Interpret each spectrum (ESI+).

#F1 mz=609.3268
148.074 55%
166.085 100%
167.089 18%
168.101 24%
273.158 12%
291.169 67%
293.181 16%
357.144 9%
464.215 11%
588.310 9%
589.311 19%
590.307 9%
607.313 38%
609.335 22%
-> Likely formula C33H44N4O7 ([M+H]+, ion C33H45N4O7+). Class: Tetrapyrroles and derivatives. (p = 0.73). Eluted at 251 s.
Fragment ions: 148.074 C9H10NO+; 166.085 C9H12NO2+; 168.101 C9H14NO2+; 273.158 C16H21N2O2+; 291.169 C16H23N2O3+
Ranked candidates for C33H44N4O7 [M+H]+: CCC1=C(C)C(Cc2[nH]c(Cc3[nH]c(CC4NC(=O)C(C)=C4CCO)c(C)c3CCC(=O)O)c(CCC(=O)O)c2C)NC1=O 6%; CCC1C(=O)NC(Cc2[nH]c(Cc3[nH]c(C=C4NC(=O)C(C)C4CC)c(C)c3CCC(=O)O)c(CCC(=O)O)c2C)C1=CO 5%; CCC1=C(C)C(O)(Cc2[nH]c(Cc3[nH]c(C=C4NC(=O)C(C)C4CC)c(C)c3CCC(=O)O)c(CCC(=O)O)c2C)NC1=O 4%; none of these 85%

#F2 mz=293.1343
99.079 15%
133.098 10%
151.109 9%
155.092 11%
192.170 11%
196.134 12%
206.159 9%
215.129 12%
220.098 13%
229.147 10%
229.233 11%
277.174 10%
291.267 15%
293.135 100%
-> Ion formula probably C14H22NaO5+. This scan alone may not settle the call. Eluted at 251 s.

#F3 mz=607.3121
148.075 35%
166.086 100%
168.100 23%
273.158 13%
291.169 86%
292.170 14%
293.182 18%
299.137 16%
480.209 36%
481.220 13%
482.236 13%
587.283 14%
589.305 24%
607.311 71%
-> Likely formula C33H42N4O7 ([M+H]+, ion C33H43N4O7+). Class: Tetrapyrroles and derivatives. (p = 0.72). Eluted at 253 s.
Fragment ions: 148.075 C9H10NO+; 166.086 C9H12NO2+; 168.100 C9H14NO2+; 273.158 C16H21N2O2+; 291.169 C16H23N2O3+; 293.182 C16H25N2O3+; 299.137 C17H19N2O3+; 481.220 C28H33O7+; 607.311 C33H43N4O7+ (precursor)

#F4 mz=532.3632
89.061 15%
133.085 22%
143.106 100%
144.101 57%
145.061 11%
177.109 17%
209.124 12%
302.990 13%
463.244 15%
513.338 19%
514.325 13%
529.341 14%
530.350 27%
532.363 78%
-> Fragments with one fitting formula: 143.106 C8H15O2+. Eluted at 256 s.

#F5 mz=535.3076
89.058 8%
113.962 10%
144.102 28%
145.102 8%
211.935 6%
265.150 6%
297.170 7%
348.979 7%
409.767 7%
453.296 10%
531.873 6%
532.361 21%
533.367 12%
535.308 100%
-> Ion formula probably C24H48NaO11+. Another ion of the same compound would help confirm this. Eluted at 258 s.

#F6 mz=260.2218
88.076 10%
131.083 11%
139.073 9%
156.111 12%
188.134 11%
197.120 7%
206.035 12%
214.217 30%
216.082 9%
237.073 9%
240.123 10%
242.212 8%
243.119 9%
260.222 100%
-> Ion formula probably C14H30NO3+. This scan alone may not settle the call. Eluted at 245 s.

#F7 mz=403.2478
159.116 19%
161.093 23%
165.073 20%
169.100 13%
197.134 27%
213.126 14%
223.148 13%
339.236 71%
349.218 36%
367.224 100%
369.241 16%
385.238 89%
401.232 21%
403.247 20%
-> Composition C24H35O5+; not identified further. Eluted at 252 s.

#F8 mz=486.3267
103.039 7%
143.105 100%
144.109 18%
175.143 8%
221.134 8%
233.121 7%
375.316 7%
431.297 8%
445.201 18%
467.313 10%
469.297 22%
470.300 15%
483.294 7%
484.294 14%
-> Likely formula C22H44O10 ([M+NH4]+, ion C22H48NO10+). This scan alone may not settle the call. (p = 0.90). Eluted at 254 s.
Fragment ions: 103.039 C4H7O3+; 143.105 C8H15O2+; 469.297 C22H45O10+ loss of NH3
Ranked candidates for C22H44O10 [M+NH4]+: CCCCCC(=O)OCCOCCOCCOCCOCCOCCOCCOCCO 37%; none of these 63%

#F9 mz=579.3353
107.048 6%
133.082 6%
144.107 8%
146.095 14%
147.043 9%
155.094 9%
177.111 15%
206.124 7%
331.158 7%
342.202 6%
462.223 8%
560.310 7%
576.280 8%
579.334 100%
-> Ion formula probably C26H52NaO12+. Another ion of the same compound would help confirm this. Eluted at 260 s.

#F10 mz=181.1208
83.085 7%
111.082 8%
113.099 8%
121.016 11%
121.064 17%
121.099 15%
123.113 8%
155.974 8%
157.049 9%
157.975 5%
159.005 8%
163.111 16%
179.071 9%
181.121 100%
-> Ion formula probably C11H17O2+. Eluted at 247 s.

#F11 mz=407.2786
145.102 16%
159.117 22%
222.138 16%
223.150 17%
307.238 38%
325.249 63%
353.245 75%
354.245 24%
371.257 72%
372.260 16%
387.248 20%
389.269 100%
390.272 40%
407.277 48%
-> Composition C24H39O5+; not identified further. Eluted at 257 s.

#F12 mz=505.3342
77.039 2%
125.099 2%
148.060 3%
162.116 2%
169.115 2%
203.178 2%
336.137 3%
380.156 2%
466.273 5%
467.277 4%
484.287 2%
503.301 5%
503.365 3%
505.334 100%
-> Ion formula probably C26H49O9+. This scan alone may not settle the call. Eluted at 263 s.

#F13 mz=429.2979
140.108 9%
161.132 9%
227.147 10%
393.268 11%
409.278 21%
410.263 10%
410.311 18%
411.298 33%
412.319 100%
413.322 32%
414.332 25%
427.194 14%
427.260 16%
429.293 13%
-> Ion formula probably C27H41O4+. This scan alone may not settle the call. Some main peaks are unassigned, so the spectrum may be mixed. Eluted at 259 s.

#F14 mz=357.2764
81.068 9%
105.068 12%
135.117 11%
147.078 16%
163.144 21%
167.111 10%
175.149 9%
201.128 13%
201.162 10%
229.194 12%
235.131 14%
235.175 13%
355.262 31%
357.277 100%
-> Ion formula probably C24H37O2+. This scan alone may not settle the call. Eluted at 253 s.

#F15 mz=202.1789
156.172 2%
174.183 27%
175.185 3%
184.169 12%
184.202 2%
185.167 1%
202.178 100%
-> Likely formula C11H23NO2 ([M+H]+, ion C11H24NO2+). This scan alone may not settle the call. (p = 0.82). Eluted at 260 s.
Fragment ions: 174.183 C10H24NO+ loss of CO; 184.169 C11H22NO+ loss of H2O; 202.178 C11H24NO2+ (precursor)

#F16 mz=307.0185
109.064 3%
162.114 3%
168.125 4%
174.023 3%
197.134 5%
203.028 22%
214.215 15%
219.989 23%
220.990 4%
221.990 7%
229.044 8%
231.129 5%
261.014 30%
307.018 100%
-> Ion formula probably C13H11N2O3S2+. This scan alone may not settle the call. Eluted at 256 s.

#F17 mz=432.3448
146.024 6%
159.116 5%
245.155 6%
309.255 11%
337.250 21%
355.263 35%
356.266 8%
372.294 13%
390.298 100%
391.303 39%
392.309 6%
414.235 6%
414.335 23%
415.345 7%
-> Likely formula C27H45NO3 ([M+H]+, ion C27H46NO3+). Class: Steroids and steroid derivatives. (p = 0.88). Eluted at 245 s.
Fragment ions: 159.116 C12H15+; 337.250 C24H33O+ loss of C3H13NO2; 390.298 C24H40NO3+ loss of C3H6; 414.335 C27H44NO2+ loss of H2O
Ranked candidates for C27H45NO3 [M+H]+: CC(C)NC(=O)CCC(C)C1CCC2C3CCC4CC(O)CCC4(C)C3CC(=O)C12C 21%; CC(C)NC1CCC2(C)C(CC(=O)C3C2CCC2(C)C(C(C)CCC(=O)O)CCC32)C1 7%; CC(C)NC(=O)CCC(C)C1CCC2C3CC(=O)C4CC(O)CCC4(C)C3CCC12C 6%; none of these 66%

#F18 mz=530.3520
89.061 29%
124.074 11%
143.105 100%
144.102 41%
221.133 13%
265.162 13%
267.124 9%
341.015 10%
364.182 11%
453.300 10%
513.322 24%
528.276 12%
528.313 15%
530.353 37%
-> [M+NH4]+ of C24H48O11; best candidate, uncertain: CCCCCC(=O)OCCOCCOCCOCCOCCOCCOCCOCCOCCO. Class: Fatty Acyls. This scan alone may not settle the call. (p = 0.67). Eluted at 257 s.
Fragment ions: 143.105 C8H15O2+; 265.162 C12H25O6+; 453.300 C22H45O9+ loss of C2H7NO2; 513.322 C24H49O11+ loss of NH3; 530.353 C24H52NO11+ (precursor)
Ranked candidates for C24H48O11 [M+NH4]+: CCCCCC(=O)OCCOCCOCCOCCOCCOCCOCCOCCOCCO 67%; none of these 33%

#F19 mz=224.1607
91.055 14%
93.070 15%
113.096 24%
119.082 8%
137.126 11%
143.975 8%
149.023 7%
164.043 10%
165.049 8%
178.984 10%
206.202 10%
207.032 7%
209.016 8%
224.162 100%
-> Composition C11H23NNaO2+; not identified further. Another ion of the same compound would help confirm this. Eluted at 263 s.

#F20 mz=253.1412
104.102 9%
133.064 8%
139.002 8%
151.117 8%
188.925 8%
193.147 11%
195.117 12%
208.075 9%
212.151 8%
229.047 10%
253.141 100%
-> Ion formula probably C12H22NaO4+. This scan alone may not settle the call. Eluted at 249 s.

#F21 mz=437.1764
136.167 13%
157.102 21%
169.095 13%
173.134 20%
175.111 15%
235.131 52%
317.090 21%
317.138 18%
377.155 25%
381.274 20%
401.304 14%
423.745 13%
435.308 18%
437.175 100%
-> Ion formula probably C20H30NaO9+. Eluted at 255 s.

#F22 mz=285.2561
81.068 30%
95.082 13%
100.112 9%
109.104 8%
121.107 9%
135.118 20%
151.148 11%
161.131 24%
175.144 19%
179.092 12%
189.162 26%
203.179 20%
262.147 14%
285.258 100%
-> Ion formula probably C21H33+. Eluted at 257 s.

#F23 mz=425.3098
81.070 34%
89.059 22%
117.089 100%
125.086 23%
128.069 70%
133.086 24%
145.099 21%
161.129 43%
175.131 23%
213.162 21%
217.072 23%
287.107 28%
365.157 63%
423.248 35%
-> [M+H]+ of C21H44O8; a weak lead is PPG (7), CC(O)COC(C)COC(C)COC(C)COC(C)COC(C)COC(C)CO or something close to it. Eluted at 244 s.

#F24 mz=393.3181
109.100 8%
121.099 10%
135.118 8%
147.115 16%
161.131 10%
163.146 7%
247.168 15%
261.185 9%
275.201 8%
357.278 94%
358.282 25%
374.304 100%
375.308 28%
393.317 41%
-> Fragments with one fitting formula: 161.131 C12H17+, 109.100 C8H13+. Eluted at 264 s.

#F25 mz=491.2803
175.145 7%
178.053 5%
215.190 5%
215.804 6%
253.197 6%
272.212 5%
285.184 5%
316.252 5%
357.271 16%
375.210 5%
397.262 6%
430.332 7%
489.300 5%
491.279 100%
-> Ion formula probably C22H44NaO10+. Another ion of the same compound would help confirm this. Eluted at 255 s.

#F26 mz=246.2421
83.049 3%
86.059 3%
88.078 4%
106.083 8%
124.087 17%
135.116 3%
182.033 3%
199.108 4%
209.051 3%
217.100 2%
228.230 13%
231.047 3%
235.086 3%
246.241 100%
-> Ion formula probably C14H32NO2+. Eluted at 246 s.

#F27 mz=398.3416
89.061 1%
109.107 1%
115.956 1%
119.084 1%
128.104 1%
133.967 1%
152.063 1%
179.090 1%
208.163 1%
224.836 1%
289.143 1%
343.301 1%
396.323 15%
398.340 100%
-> Ion formula probably C27H44NO+. Eluted at 259 s.

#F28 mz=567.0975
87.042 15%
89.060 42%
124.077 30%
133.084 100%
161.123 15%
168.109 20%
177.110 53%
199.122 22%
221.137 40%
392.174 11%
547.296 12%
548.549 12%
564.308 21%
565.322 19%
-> Fragments with one fitting formula: 89.060 C4H9O2+. Eluted at 246 s.

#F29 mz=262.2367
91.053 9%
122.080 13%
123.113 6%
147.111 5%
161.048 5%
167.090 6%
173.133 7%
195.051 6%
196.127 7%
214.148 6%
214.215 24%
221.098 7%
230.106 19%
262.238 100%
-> Fragments with one fitting formula: 122.080 C4H12NO3+. Eluted at 252 s.

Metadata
Source: Homo sapiens
Acquired on: maXis
Study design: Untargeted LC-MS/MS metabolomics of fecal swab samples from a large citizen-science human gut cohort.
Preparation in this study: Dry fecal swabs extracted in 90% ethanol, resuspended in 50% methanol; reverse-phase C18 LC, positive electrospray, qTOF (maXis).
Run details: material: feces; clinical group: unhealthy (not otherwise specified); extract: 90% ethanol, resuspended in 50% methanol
Title: AmericanGut3K dataset
Accession: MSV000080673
